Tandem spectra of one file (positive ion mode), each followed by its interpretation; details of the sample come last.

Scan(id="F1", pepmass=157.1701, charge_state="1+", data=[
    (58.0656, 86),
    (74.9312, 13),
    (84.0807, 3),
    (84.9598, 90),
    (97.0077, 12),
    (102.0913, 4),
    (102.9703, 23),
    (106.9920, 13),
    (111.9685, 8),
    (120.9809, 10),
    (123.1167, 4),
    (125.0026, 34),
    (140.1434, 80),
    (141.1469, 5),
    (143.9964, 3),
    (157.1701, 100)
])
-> The ion is C9H21N2+. Retention 20 s.

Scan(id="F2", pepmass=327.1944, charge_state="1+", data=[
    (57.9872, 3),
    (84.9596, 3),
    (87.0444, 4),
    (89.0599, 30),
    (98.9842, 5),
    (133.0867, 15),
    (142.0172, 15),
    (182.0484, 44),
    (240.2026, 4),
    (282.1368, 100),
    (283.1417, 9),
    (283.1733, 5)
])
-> Ion formula probably C21H27O3+. The call may need more than this one scan. Much of the strong signal is not assigned to this ion. Retention 22 s.

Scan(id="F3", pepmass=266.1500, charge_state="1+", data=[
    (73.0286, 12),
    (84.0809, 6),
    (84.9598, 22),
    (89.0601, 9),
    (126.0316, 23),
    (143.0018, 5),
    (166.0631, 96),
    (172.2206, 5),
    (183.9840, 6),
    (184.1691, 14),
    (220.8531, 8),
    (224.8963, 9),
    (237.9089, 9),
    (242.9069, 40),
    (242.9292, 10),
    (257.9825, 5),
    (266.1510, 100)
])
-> By mass alone: 89.0601 C4H9O2+, 84.0809 C5H10N+, 73.0286 C3H5O2+. No confident formula. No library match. Retention 22 s.

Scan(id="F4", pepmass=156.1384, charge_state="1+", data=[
    (58.0656, 100, "C3H8N+ loss of C6H10O"),
    (74.9312, 25),
    (83.0493, 7, "C5H7O+ loss of C4H11N"),
    (140.1434, 18),
    (156.1385, 27, "C9H18NO+ precursor")
])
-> [M+H]+ of C9H17NO; best candidate, uncertain: Triacetonamine, CC1(C)CC(=O)CC(C)(C)N1. Class: Piperidines. Confidence 0.66. Retention 23 s.
Structure candidates for C9H17NO [M+H]+, most likely first: 0.66 Triacetonamine, CC1(C)CC(=O)CC(C)(C)N1 | 0.03 2,2,6,6-tetramethylpiperidin-3-one, CC1(C)CCC(=O)C(C)(C)N1 | 0.31 other

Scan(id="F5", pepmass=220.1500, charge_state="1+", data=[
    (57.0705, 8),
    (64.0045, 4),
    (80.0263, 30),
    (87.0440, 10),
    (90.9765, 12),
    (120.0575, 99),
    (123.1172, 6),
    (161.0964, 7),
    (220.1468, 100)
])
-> By mass alone: 57.0705 C4H9+. No confident formula. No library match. Retention 26 s.

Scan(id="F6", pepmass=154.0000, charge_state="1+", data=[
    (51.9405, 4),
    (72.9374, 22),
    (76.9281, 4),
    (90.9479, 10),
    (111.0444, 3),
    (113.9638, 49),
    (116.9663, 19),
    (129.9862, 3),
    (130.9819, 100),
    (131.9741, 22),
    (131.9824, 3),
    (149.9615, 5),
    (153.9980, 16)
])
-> Likely inorganic or metal-containing ion. Confidence 0.80. Retention 27 s.

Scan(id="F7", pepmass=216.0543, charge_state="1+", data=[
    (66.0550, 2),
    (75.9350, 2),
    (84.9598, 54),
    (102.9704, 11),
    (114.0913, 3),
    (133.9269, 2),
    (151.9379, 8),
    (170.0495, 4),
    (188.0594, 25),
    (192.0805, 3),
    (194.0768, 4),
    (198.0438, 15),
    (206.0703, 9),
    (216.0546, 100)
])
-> Probably not a sample metabolite as such: calcium adduct ion, CaC7H14NO4+. Confidence 0.74. Retention 56 s.

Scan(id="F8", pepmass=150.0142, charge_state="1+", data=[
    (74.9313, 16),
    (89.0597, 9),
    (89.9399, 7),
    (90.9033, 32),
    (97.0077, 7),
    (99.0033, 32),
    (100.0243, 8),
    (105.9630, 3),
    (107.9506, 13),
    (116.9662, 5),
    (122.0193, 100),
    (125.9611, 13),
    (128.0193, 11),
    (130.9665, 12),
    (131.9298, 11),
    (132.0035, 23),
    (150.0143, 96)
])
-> Precursor loses H2O to 132.0035, CO to 122.0193. No confident formula. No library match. Retention 66 s.

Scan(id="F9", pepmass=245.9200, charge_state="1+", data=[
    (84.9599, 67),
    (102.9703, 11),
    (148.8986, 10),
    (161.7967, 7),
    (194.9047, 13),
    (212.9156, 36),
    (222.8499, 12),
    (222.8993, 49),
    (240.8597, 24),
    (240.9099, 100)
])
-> Likely inorganic or metal-containing ion. Confidence 0.80. Retention 72 s.

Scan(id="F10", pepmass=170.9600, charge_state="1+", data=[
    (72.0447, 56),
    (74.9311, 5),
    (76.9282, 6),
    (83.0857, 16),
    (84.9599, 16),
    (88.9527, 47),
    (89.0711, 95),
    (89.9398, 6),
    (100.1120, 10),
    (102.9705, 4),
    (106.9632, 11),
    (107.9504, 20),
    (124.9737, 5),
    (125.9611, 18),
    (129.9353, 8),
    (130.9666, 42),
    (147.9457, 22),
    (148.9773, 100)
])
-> Likely inorganic or metal-containing ion. Confidence 0.80. Retention 73 s.

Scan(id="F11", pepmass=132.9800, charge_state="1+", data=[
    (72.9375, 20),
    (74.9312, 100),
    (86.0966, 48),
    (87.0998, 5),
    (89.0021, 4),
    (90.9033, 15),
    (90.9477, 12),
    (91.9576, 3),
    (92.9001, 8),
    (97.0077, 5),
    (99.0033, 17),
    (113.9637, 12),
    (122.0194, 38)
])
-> Likely inorganic or metal-containing ion. A better scan would help confirm this. Confidence 0.78. Retention 84 s.

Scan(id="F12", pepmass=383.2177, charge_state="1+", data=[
    (81.0699, 4, "C6H9+"),
    (123.1171, 23, "C9H15+"),
    (126.0552, 16, "C6H8NO2+"),
    (143.0816, 6, "C6H11N2O2+"),
    (144.1720, 3),
    (173.8570, 4),
    (183.1129, 100, "C9H15N2O2+"),
    (202.8407, 4),
    (209.1281, 4, "C11H17N2O2+"),
    (383.2183, 31, "C19H31N2O6+ precursor")
])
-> Ion formula probably C19H31N2O6+. Confidence 0.65. Retention 90 s.
Structure candidates for C19H30N2O6 [M+H]+, most likely first: 0.14 CC1(C)CC(OC(=O)CCC(=O)O)CC(C)(C)N1CCN1C(=O)CCC1=O (in silico) | 0.86 other

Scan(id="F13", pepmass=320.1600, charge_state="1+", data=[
    (120.0576, 100, "C8H8O+•"),
    (123.1170, 22, "C9H15+"),
    (320.1642, 22, "C16H22N3O4+ precursor")
])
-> Tentatively Phe-Pro-Gly, NC(Cc1ccccc1)C(=O)N1CCCC1C(=O)NCC(=O)O or a related isomer (C16H21N3O4, [M+H]+). A better scan would help confirm this. Confidence 0.54. Retention 91 s.
Structure candidates for C16H21N3O4 [M+H]+, most likely first: 0.54 Phe-Pro-Gly, NC(Cc1ccccc1)C(=O)N1CCCC1C(=O)NCC(=O)O | 0.46 other

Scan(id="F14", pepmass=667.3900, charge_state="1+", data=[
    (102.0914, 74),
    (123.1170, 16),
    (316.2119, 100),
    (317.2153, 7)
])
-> By mass alone: 123.1170 C9H15+, 102.0914 C5H12NO+. No confident formula. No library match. Retention 100 s.

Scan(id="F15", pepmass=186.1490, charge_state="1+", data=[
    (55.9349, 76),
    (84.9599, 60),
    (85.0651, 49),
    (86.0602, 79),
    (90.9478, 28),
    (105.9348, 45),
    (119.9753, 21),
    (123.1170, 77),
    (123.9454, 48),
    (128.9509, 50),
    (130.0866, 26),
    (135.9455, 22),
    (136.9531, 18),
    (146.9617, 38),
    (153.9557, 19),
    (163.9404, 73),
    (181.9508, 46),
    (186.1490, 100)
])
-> The ion is C10H20NO2+. Much of the strong signal is not assigned to this ion. Retention 102 s.

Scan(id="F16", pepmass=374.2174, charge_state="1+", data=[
    (80.9480, 4),
    (84.0809, 5, "C5H10N+"),
    (85.0649, 4),
    (99.0442, 14, "C5H7O2+"),
    (102.0916, 5, "C5H12NO+"),
    (116.1070, 6, "C6H14NO+"),
    (123.1171, 6, "C9H15+"),
    (173.0450, 5, "C7H9O5+"),
    (217.0706, 21, "C9H13O6+"),
    (234.0970, 28, "C9H16NO6+"),
    (274.1283, 93, "C12H20NO6+"),
    (275.1314, 4),
    (374.2181, 100, "C18H32NO7+ precursor")
])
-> Ion formula probably C18H32NO7+. Confidence 0.61. Retention 102 s.

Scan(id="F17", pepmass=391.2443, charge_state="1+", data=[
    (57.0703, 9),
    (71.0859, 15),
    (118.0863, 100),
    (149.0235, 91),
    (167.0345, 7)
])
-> By mass alone: 118.0863 C5H12NO2+, 71.0859 C5H11+, 57.0703 C4H9+. No confident formula. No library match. Retention 102 s.

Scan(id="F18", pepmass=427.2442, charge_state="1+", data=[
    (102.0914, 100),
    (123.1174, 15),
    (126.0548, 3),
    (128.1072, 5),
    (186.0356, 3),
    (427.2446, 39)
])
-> By mass alone: 123.1174 C9H15+, 102.0914 C5H12NO+. Candidate ion formulas, none certain: C21H35N2O7+ 0.37. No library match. Retention 105 s.

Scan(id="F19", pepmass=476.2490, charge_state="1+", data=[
    (81.0701, 14, "C6H9+"),
    (84.0809, 12, "C5H10N+"),
    (99.0442, 7, "C5H7O2+"),
    (102.0915, 9, "C5H12NO+"),
    (123.1169, 52, "C9H15+"),
    (145.0494, 22, "C6H9O4+"),
    (186.0761, 5, "C8H12NO4+"),
    (187.0604, 7, "C8H11O5+"),
    (201.0761, 6, "C9H13O5+"),
    (202.1075, 100, "C9H16NO4+"),
    (203.1107, 4),
    (204.0862, 4, "C8H14NO5+"),
    (244.1182, 34, "C11H18NO5+"),
    (258.1334, 39, "C12H20NO5+"),
    (276.1442, 36, "C12H22NO6+"),
    (444.2232, 74, "C21H34NO9+ loss of CH4O"),
    (445.2265, 10),
    (476.2492, 7, "C22H38NO10+ precursor")
])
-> Ion formula probably C22H38NO10+. Confidence 0.53. Retention 109 s.

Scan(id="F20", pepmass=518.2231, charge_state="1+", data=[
    (80.9481, 3),
    (81.0701, 11, "C6H9+"),
    (84.0808, 3),
    (99.0443, 8, "C5H7O2+"),
    (102.0915, 4, "C5H12NO+"),
    (123.1169, 34, "C9H15+"),
    (203.0556, 32, "C8H11O6+"),
    (220.0813, 3),
    (260.1128, 100, "C11H18NO6+"),
    (261.1166, 3),
    (286.1288, 3),
    (518.2252, 27, "C23H36NO12+ precursor")
])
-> Ion formula probably C23H36NO12+. This ion alone may not settle the call. Confidence 0.59. Retention 109 s.

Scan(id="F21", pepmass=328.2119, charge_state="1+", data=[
    (73.0287, 5, "C3H5O2+"),
    (80.9481, 3),
    (82.0729, 2),
    (84.0809, 6, "C5H10N+"),
    (85.0649, 5, "C5H9O+"),
    (89.0595, 18),
    (101.0975, 2),
    (123.1170, 4, "C9H15+"),
    (133.0864, 6),
    (171.0655, 16, "C8H11O4+"),
    (188.0919, 22, "C8H14NO4+"),
    (228.1233, 81, "C11H18NO4+"),
    (240.9100, 3),
    (275.8909, 3),
    (283.1747, 5),
    (328.2120, 100, "C17H30NO5+ precursor")
])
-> Ion formula probably C17H30NO5+. Confidence 0.53. Retention 112 s.

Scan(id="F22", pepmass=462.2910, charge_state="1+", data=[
    (59.0496, 8, "C3H7O+"),
    (87.0441, 100, "C4H7O2+"),
    (89.0597, 83, "C4H9O2+"),
    (113.0602, 7, "C6H9O2+"),
    (131.0705, 41, "C6H11O3+"),
    (133.0857, 56, "C6H13O3+"),
    (134.0886, 6),
    (175.0967, 10, "C8H15O4+"),
    (177.1128, 9, "C8H17O4+"),
    (327.1988, 7),
    (353.8199, 6)
])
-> Tentatively OCCOCCOCCOCCOCCOCCOCCOCCOCCOCO or a related isomer (C19H40O11, [M+NH4]+). Confidence 0.51. Retention 117 s.

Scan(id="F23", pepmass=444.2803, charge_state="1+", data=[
    (52.8968, 3),
    (73.0290, 4),
    (74.9115, 4),
    (80.9479, 4),
    (83.0495, 22, "C5H7O+"),
    (87.0443, 19, "C4H7O2+"),
    (89.0598, 42, "C4H9O2+"),
    (101.0598, 100, "C5H9O2+"),
    (133.0860, 44, "C6H13O3+"),
    (177.1120, 9, "C8H17O4+"),
    (283.1736, 5),
    (327.2017, 16, "C14H31O8+"),
    (391.2355, 5)
])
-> C19H42NO10+; most likely C19H38O10 as [M+NH4]+. No structure assigned. Confidence 0.81. Retention 117 s.

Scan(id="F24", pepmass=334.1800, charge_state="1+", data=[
    (115.0391, 5, "C5H7O3+"),
    (120.0575, 100, "C5H11ClN+"),
    (123.1167, 15, "C9H15+"),
    (334.1776, 17, "C16H29ClNO4+ precursor")
])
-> C16H29ClNO4+; most likely C16H28ClNO4 as [M+H]+. No structure assigned. Confidence 0.77. Retention 122 s.
Structure candidates for C16H28ClNO4 [M+H]+, most likely first: 0.14 CC1(C)CC(OC(=O)CCCC(=O)O)CC(C)(C)N1CCCl (in silico) | 0.86 other

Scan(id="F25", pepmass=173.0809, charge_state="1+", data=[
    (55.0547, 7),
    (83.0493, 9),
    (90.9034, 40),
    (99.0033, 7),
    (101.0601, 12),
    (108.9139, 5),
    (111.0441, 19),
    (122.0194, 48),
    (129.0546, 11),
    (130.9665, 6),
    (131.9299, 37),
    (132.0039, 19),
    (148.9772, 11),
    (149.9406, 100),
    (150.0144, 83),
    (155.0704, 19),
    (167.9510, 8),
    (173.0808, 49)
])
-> The ion is C8H13O4+. May be an in-source fragment. Much of the strong signal is not assigned to this ion. Retention 124 s.

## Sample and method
Instrument: Q Exactive
Study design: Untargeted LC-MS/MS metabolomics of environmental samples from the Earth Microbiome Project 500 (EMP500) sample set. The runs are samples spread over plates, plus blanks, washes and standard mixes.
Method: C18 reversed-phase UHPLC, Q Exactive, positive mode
Run type: blank
Title: EMP 500 Metabolomics
